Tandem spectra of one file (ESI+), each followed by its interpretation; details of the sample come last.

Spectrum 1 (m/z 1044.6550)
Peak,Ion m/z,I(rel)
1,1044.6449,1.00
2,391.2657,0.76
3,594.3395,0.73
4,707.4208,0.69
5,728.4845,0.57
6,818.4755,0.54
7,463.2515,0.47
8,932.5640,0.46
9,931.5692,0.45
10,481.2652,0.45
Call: Likely Surfactin B, CC(C)CCCCCCCCC1CC(=O)NC(CCC(=O)O)C(=O)NC(CC(C)C)C(=O)NC(CC(C)C)C(=O)NC(C(C)C)C(=O)NC(CC(=O)O)C(=O)NC(CC(C)C)C(=O)NC(CC(C)C)C(=O)O1 or a close isomer (C52H91N7O13, [M+Na]+). Confidence 0.88. RT = 2.8 min.
Possible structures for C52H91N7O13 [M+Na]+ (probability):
- CCC(C)C1NC(=O)C(CC(C)C)NC(=O)C(CC(=O)O)NC(=O)C(C(C)C)NC(=O)C(CC(C)C)NC(=O)C(CC(C)C)NC(=O)C(CCC(=O)O)NC(=O)CC(CCCCCCCCC(C)C)OC1=O 0.09
- CCC(C)CCCCCCCC1CC(=O)NC(CCC(=O)O)C(=O)NC(CC(C)C)C(=O)NC(CC(C)C)C(=O)NC(C(C)C)C(=O)NC(CC(=O)O)C(=O)NC(CC(C)C)C(=O)NC(CC(C)C)C(=O)O1 0.06
- Surfactin B, CC(C)CCCCCCCCC1CC(=O)NC(CCC(=O)O)C(=O)NC(CC(C)C)C(=O)NC(CC(C)C)C(=O)NC(C(C)C)C(=O)NC(CC(=O)O)C(=O)NC(CC(C)C)C(=O)NC(CC(C)C)C(=O)O1 0.04
- other 0.81

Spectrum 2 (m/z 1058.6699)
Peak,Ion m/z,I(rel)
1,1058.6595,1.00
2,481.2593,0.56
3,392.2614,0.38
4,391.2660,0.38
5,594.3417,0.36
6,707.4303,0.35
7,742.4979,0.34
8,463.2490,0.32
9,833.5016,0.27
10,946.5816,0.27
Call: Tentatively CC(C)CCCCCCCCCCC1OC(=O)C(CC(C)C)NC(=O)C(CC(C)C)NC(=O)C(CC(=O)O)NC(=O)C(C(C)C)NC(=O)C(CC(C)C)NC(=O)C(CC(C)C)NC(=O)C(CCC(=O)O)NC1=O or a related isomer (C53H93N7O13, [M+Na]+). Confidence 0.51. RT = 2.8 min.
Possible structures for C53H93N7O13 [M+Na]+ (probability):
- Surfactin C, CC(C)CCCCCCCCCC1CC(O)=NC(CCC(=O)O)C(O)=NC(CC(C)C)C(O)=NC(CC(C)C)C(O)=NC(C(C)C)C(O)=NC(CC(=O)O)C(O)=NC(CC(C)C)C(O)=NC(CC(C)C)C(=O)O1 0.16
- CC(C)CCCCCCCCCCC1OC(=O)C(CC(C)C)NC(=O)C(CC(C)C)NC(=O)C(CC(=O)O)NC(=O)C(C(C)C)NC(=O)C(CC(C)C)NC(=O)C(CC(C)C)NC(=O)C(CCC(=O)O)NC1=O 0.11
- CCC(C)CCCCCCCCC1CC(O)=NC(CCC(=O)O)C(O)=NC(CC(C)C)C(O)=NC(CC(C)C)C(O)=NC(C(C)C)C(O)=NC(CC(=O)O)C(O)=NC(CC(C)C)C(O)=NC(CC(C)C)C(=O)O1 0.11
- CCC(C)CCCCCCCC1CC(=O)NC(CCC(=O)OC)C(=O)NC(CC(C)C)C(=O)NC(CC(C)C)C(=O)NC(C(C)C)C(=O)NC(CC(=O)O)C(=O)NC(CC(C)C)C(=O)NC(CC(C)C)C(=O)O1 0.03
- CCCCCCCCCCCCCCC1CC(O)=NC(CCC(=O)O)C(O)=NC(CC(C)C)C(O)=NC(CC(C)C)C(O)=NC(C)C(O)=NC(CC(=O)O)C(O)=NC(CC(C)C)C(O)=NC(CC(C)C)C(=O)O1 0.03
- other 0.56

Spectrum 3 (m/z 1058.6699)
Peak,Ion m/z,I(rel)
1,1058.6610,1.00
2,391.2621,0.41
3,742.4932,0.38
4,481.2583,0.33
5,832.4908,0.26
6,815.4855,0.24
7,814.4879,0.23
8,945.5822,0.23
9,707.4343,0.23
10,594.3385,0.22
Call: Ion C53H93N7NaO13+, likely [M+Na]+ of C53H93N7O13; structure open. Confidence 0.81. RT = 2.8 min

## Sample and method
Organism: Antarctic bacteria
Mass spectrometer: Agilent QTOF
Study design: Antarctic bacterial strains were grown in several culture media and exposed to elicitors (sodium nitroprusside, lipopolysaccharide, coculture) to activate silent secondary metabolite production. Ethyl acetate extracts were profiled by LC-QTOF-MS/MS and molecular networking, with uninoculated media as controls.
Medium: M2
Study: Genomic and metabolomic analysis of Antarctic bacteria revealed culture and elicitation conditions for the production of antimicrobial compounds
